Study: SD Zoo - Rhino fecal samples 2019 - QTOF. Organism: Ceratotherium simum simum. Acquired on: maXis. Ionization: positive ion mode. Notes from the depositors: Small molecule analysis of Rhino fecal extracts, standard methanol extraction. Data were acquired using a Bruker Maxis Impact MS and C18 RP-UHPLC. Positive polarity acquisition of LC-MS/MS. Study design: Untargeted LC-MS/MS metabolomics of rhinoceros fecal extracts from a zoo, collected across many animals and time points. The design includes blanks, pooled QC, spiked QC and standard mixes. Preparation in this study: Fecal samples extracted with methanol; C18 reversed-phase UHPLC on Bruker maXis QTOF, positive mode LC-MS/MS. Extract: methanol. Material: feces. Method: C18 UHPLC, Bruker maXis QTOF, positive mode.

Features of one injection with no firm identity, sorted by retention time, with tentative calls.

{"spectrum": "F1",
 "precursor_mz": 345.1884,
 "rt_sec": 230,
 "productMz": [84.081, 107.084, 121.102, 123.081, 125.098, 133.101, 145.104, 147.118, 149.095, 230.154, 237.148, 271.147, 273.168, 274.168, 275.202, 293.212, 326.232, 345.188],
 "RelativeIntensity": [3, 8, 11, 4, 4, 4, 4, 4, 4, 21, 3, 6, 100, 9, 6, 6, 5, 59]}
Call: C15H30NaO7+; most likely C15H30O7 as [M+Na]+. No structure assigned. This scan alone may not settle the call.
Structure candidates for C15H30O7 [M+Na]+, most likely first: CCCCOCCOCCOCCOCCOCCC(=O)O: 33%; none of these: 67%

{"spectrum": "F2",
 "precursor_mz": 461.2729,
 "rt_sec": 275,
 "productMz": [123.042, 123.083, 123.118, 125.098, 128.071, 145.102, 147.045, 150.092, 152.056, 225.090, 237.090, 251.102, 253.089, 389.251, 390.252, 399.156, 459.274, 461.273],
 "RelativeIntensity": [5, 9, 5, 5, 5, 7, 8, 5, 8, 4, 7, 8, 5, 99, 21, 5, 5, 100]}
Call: C21H42NaO9+; most likely C21H42O9 as [M+Na]+. No structure assigned. This scan alone may not settle the call.
Structure candidates for C21H42O9 [M+Na]+, most likely first: CC(O)COC(C)COC(C)COC(C)COC(C)COC(C)COCCC(=O)O: 17%; CC(O)COC(C)COC(C)COC(C)COC(C)COC(C)COC(C)C(=O)O (in silico): 8%; none of these: 75%

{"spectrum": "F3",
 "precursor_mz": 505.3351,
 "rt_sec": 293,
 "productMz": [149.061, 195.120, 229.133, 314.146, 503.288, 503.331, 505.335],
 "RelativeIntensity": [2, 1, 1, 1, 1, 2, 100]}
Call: Best ion formula, uncertain: C27H47NNaO6+. What was isolated is the M+1 isotope of that ion.

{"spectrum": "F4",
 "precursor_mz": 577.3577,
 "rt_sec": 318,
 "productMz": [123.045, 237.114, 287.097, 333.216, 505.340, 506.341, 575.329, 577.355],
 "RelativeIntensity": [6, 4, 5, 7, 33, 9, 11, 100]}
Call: C27H54NaO11+; most likely C27H54O11 as [M+Na]+. No structure assigned. This scan alone may not settle the call.
Structure candidates for C27H54O11 [M+Na]+, most likely first: CCCCCCCCOCCOCCOCCOCCOCCOCCOCCOCCOCCC(=O)O: 46%; none of these: 54%

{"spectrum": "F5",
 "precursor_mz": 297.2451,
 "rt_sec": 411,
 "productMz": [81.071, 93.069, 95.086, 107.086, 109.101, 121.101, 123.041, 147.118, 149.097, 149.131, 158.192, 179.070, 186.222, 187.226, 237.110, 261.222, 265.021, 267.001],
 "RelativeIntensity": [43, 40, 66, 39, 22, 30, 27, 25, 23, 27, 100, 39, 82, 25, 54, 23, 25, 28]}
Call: Composition C18H33O3+; not identified further. This scan alone may not settle the call.
